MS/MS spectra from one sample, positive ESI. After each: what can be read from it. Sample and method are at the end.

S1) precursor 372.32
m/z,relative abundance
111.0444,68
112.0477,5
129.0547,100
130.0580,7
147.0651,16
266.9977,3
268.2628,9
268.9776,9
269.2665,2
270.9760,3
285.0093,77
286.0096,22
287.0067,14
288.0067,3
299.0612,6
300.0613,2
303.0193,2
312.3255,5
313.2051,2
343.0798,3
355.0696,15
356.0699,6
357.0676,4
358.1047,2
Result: [M+H]+ of C22H42O4; a weak lead is Di(2-ethylhexyl) adipate, CCCCC(CC)COC(=O)CCCCC(=O)OCC(CC)CCCC or something close to it. What was isolated is the M+1 isotope of that ion. (p = 0.57). Observed at 46.0 min.

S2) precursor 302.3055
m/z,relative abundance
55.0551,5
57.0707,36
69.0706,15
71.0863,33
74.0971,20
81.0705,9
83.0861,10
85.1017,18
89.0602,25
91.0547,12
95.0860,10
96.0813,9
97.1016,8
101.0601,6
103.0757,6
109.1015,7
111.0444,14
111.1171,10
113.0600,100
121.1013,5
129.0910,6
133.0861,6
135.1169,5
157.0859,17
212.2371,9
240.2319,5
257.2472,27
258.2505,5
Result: Small ions: 103.0757 C5H11O2+, 101.0601 C5H9O2+, 97.1016 C7H13+, 96.0813 C6H10N+, 95.0860 C7H11+, 91.0547 C7H7+, 89.0602 C4H9O2+, 85.1017 C6H13+, 83.0861 C6H11+, 81.0705 C6H9+, 74.0971 C4H12N+, 71.0863 C5H11+, 69.0706 C5H9+, 57.0707 C4H9+. Observed at 46.0 min.

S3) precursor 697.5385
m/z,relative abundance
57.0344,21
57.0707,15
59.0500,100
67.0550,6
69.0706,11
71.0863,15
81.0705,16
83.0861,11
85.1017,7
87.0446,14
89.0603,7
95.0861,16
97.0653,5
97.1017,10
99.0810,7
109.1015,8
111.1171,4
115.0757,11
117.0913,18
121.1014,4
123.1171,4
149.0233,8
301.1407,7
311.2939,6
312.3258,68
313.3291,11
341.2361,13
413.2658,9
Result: Small ions: 117.0913 C6H13O2+, 115.0757 C6H11O2+, 109.1015 C8H13+, 99.0810 C6H11O+, 97.1017 C7H13+, 95.0861 C7H11+, 89.0603 C4H9O2+, 87.0446 C4H7O2+, 85.1017 C6H13+, 83.0861 C6H11+, 81.0705 C6H9+, 71.0863 C5H11+, 69.0706 C5H9+, 67.0550 C5H7+, 59.0500 C3H7O+, 57.0707 C4H9+, 57.0344 C3H5O+. Observed at 46.0 min.

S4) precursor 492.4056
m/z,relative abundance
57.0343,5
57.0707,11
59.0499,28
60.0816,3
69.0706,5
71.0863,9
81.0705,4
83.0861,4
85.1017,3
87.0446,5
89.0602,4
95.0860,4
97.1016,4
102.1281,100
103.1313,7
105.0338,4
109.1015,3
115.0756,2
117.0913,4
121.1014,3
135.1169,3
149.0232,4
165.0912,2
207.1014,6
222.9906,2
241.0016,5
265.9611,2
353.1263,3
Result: Small ions: 102.1281 C6H16N+, 87.0446 C4H7O2+, 71.0863 C5H11+, 59.0499 C3H7O+, 57.0707 C4H9+. Observed at 46.0 min.

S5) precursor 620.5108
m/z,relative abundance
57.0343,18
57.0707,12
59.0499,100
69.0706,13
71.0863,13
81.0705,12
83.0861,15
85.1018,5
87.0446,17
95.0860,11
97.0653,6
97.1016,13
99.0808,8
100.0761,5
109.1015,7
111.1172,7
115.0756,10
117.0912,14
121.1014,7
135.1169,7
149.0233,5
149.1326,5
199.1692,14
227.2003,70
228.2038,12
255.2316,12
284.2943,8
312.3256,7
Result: Small ions: 149.1326 C11H17+, 135.1169 C10H15+, 121.1014 C9H13+, 117.0912 C6H13O2+, 115.0756 C6H11O2+, 111.1172 C8H15+, 109.1015 C8H13+, 99.0808 C6H11O+, 97.1016 C7H13+, 97.0653 C6H9O+, 95.0860 C7H11+, 87.0446 C4H7O2+, 85.1018 C6H13+, 83.0861 C6H11+, 81.0705 C6H9+, 71.0863 C5H11+, 69.0706 C5H9+, 59.0499 C3H7O+, 57.0707 C4H9+, 57.0343 C3H5O+. Observed at 46.0 min.

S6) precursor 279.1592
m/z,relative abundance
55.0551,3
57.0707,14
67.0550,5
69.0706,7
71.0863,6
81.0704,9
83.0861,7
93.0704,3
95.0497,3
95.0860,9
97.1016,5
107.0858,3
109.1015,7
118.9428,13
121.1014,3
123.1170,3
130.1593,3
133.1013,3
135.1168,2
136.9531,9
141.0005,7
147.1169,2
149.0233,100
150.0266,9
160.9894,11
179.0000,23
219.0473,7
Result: Small ions: 109.1015 C8H13+, 97.1016 C7H13+, 95.0860 C7H11+, 83.0861 C6H11+, 81.0704 C6H9+, 71.0863 C5H11+, 69.0706 C5H9+, 57.0707 C4H9+. Observed at 46.0 min.

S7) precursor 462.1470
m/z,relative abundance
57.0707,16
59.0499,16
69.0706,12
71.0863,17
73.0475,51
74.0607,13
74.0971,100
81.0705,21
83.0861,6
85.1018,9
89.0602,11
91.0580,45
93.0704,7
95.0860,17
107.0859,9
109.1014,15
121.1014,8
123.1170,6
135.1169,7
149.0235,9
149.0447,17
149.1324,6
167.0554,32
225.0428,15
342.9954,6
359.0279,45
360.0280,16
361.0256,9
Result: Small ions: 135.1169 C10H15+, 123.1170 C9H15+, 121.1014 C9H13+, 109.1014 C8H13+, 107.0859 C8H11+, 95.0860 C7H11+, 93.0704 C7H9+, 89.0602 C4H9O2+, 85.1018 C6H13+, 83.0861 C6H11+, 81.0705 C6H9+, 74.0971 C4H12N+, 74.0607 C3H8NO+, 71.0863 C5H11+, 69.0706 C5H9+, 59.0499 C3H7O+, 57.0707 C4H9+. Observed at 46.0 min.

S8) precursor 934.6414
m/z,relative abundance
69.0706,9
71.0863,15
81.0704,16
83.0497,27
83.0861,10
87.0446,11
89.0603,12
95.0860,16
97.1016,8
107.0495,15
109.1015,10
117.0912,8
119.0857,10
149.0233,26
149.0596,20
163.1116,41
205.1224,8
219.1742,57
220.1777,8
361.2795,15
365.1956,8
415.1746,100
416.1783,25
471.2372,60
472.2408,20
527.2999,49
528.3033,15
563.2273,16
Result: Small ions: 119.0857 C9H11+, 117.0912 C6H13O2+, 109.1015 C8H13+, 107.0495 C7H7O+, 97.1016 C7H13+, 95.0860 C7H11+, 89.0603 C4H9O2+, 87.0446 C4H7O2+, 83.0861 C6H11+, 83.0497 C5H7O+, 81.0704 C6H9+, 71.0863 C5H11+, 69.0706 C5H9+. Observed at 46.0 min.

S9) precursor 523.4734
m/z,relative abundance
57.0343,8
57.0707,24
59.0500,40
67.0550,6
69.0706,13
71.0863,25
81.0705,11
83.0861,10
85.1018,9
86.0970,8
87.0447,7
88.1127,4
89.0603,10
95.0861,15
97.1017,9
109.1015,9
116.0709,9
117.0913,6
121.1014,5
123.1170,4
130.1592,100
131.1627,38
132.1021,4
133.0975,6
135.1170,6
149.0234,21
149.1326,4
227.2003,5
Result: Small ions: 135.1170 C10H15+, 133.0975 C5H13N2O2+, 130.1592 C8H20N+, 121.1014 C9H13+, 117.0913 C6H13O2+, 116.0709 C5H10NO2+, 109.1015 C8H13+, 97.1017 C7H13+, 95.0861 C7H11+, 89.0603 C4H9O2+, 87.0447 C4H7O2+, 86.0970 C5H12N+, 85.1018 C6H13+, 83.0861 C6H11+, 81.0705 C6H9+, 71.0863 C5H11+, 69.0706 C5H9+, 67.0550 C5H7+, 59.0500 C3H7O+, 57.0707 C4H9+, 57.0343 C3H5O+. Observed at 46.0 min.

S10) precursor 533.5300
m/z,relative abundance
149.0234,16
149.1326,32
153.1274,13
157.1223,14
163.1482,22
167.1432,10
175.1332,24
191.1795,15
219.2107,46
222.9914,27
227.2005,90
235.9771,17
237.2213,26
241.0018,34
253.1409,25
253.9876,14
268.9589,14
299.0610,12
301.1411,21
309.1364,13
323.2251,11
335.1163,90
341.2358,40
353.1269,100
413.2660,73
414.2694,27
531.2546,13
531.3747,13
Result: Small ions: 163.1482 C12H19+, 149.1326 C11H17+. Observed at 46.1 min.

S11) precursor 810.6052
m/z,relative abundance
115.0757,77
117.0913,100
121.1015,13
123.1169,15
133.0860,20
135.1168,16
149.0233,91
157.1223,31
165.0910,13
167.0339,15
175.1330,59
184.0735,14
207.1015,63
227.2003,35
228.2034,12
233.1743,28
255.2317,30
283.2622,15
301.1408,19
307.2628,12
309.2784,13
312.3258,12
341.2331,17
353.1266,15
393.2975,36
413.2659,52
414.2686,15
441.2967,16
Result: Small ions: 135.1168 C10H15+, 123.1169 C9H15+, 121.1015 C9H13+, 117.0913 C6H13O2+, 115.0757 C6H11O2+. Observed at 46.1 min.

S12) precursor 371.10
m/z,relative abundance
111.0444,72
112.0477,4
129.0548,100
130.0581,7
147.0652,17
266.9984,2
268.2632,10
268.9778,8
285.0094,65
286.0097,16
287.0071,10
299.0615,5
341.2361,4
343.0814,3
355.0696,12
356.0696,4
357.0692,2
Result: Small ions: 129.0548 C6H9O3+, 111.0444 C6H7O2+. Observed at 46.1 min.

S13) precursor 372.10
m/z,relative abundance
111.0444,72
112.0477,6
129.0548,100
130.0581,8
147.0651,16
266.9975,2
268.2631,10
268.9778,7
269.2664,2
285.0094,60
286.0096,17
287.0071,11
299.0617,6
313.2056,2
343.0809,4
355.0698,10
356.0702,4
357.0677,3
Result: Small ions: 129.0548 C6H9O3+, 111.0444 C6H7O2+. Observed at 46.1 min.

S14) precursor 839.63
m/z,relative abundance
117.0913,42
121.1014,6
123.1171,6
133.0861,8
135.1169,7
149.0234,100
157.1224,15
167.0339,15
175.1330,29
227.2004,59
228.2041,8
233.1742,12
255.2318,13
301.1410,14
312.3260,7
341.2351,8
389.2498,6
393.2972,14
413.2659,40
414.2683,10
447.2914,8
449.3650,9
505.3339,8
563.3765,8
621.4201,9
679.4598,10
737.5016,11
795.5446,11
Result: Small ions: 135.1169 C10H15+, 133.0861 C6H13O3+, 123.1171 C9H15+, 121.1014 C9H13+, 117.0913 C6H13O2+. Observed at 46.1 min.

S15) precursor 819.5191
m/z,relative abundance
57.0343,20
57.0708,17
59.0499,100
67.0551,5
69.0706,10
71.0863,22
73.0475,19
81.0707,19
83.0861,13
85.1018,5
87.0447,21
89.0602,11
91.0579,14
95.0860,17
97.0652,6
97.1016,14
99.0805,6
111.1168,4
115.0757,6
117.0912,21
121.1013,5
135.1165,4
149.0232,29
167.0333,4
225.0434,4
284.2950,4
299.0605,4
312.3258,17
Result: Small ions: 121.1013 C9H13+, 117.0912 C6H13O2+, 115.0757 C6H11O2+, 99.0805 C6H11O+, 97.1016 C7H13+, 97.0652 C6H9O+, 95.0860 C7H11+, 89.0602 C4H9O2+, 87.0447 C4H7O2+, 85.1018 C6H13+, 83.0861 C6H11+, 81.0707 C6H9+, 71.0863 C5H11+, 69.0706 C5H9+, 67.0551 C5H7+, 59.0499 C3H7O+, 57.0343 C3H5O+. Observed at 46.1 min.

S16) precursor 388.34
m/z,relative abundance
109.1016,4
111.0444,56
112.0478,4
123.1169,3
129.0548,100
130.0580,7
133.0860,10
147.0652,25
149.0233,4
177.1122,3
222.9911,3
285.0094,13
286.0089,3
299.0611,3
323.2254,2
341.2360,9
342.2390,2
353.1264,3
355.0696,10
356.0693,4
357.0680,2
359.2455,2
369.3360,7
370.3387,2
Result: Small ions: 129.0548 C6H9O3+, 111.0444 C6H7O2+. Observed at 46.1 min.

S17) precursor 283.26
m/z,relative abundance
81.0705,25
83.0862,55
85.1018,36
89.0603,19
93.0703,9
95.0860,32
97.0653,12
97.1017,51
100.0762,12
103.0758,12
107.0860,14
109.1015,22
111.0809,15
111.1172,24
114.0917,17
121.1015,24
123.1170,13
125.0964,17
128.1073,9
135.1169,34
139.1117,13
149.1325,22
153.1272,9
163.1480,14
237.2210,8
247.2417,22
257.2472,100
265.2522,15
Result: Small ions: 83.0862 C6H11+, 81.0705 C6H9+. Observed at 46.1 min.

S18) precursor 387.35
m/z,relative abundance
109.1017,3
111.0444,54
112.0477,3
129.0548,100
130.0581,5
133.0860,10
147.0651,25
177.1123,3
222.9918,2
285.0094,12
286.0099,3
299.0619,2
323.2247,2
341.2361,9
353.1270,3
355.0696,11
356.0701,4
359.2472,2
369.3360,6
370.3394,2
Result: Small ions: 129.0548 C6H9O3+, 111.0444 C6H7O2+. Observed at 46.1 min.

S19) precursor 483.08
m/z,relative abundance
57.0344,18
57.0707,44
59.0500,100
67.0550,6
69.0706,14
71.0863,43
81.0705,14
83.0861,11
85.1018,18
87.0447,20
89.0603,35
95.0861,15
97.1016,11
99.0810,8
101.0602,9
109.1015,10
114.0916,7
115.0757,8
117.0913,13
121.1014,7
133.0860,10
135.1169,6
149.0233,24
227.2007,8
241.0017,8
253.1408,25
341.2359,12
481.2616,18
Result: Small ions: 135.1169 C10H15+, 121.1014 C9H13+, 117.0913 C6H13O2+, 115.0757 C6H11O2+, 114.0916 C6H12NO+, 109.1015 C8H13+, 101.0602 C5H9O2+, 99.0810 C6H11O+, 97.1016 C7H13+, 95.0861 C7H11+, 89.0603 C4H9O2+, 87.0447 C4H7O2+, 85.1018 C6H13+, 83.0861 C6H11+, 81.0705 C6H9+, 71.0863 C5H11+, 69.0706 C5H9+, 67.0550 C5H7+, 59.0500 C3H7O+. Observed at 46.1 min.

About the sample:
Species: Theonella swinhoei
MS platform: Q Exactive
Preparation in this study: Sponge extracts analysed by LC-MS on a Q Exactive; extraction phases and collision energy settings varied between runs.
Study: Theonella swinhoei (white chemotype)
Accession: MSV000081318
